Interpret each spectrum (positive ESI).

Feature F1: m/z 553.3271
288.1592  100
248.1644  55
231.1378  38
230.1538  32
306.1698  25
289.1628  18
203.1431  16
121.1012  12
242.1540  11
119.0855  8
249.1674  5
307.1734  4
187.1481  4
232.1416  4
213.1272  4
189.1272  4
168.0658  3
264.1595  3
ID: Ion formula probably C32H45N2O6+. RT 7.5 min.

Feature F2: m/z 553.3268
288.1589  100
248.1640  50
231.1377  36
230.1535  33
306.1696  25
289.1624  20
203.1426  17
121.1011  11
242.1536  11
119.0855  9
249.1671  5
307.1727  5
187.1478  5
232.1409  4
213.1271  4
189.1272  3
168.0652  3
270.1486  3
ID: Ion formula probably C32H45N2O6+. RT 7.4 min.

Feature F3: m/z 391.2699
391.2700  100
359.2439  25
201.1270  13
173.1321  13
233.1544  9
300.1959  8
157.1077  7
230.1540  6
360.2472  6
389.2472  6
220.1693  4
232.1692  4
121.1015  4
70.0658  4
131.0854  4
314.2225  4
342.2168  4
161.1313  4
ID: Ranked ion formulas (unconfirmed): C21H35N4O3+ 0.19. Precursor loses CH4O to 359.2439. Fragments with one fitting formula: 173.1321 C13H17+, 157.1077 C6H13N4O+, 70.0658 C4H8N+. Possible markers: 70.0658 (proline immonium). RT 7.5 min.

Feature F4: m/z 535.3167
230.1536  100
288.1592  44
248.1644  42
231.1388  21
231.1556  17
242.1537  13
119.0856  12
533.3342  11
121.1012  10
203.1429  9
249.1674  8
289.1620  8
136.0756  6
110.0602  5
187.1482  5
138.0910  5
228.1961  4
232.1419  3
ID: Fragments with one fitting formula: 136.0756 C8H10NO+, 119.0856 C9H11+, 110.0602 C6H8NO+. RT 7.5 min.

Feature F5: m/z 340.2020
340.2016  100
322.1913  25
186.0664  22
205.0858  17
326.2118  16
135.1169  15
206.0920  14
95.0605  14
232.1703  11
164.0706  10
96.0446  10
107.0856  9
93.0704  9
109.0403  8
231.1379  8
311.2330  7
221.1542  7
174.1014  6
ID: Ranked ion formulas (unconfirmed): C18H31NO3P+ 0.13. Precursor loses H2O to 322.1913. Fragments with one fitting formula: 107.0856 C8H11+, 96.0446 C5H6NO+, 95.0605 C5H7N2+. RT 7.5 min.

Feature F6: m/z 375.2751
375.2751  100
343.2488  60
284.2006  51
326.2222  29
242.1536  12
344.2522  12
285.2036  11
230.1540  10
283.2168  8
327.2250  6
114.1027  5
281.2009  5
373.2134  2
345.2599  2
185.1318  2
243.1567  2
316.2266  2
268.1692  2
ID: Likely formula C21H34N4O2 ([M+H]+, ion C21H35N4O2+). RT 7.4 min.

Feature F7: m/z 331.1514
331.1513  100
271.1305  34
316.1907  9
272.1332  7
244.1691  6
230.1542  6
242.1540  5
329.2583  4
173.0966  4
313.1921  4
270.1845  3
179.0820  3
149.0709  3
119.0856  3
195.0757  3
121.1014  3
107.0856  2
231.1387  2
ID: Likely formula C17H24O5 ([M+Na]+, ion C17H24NaO5+). RT 7.4 min.

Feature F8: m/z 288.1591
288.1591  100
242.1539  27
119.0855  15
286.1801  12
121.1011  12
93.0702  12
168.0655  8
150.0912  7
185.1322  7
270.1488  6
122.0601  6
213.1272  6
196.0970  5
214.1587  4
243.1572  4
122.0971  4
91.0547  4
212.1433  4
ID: Likely formula C17H21NO3 ([M+H]+, ion C17H22NO3+). RT 7.4 min.

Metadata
Sample origin: Dysidea (sponge)
Material: frozen sponge tissue
Method: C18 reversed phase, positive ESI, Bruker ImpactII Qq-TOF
Setting: Solomon Islands
Extract: dichloromethane-methanol (1:1)
Data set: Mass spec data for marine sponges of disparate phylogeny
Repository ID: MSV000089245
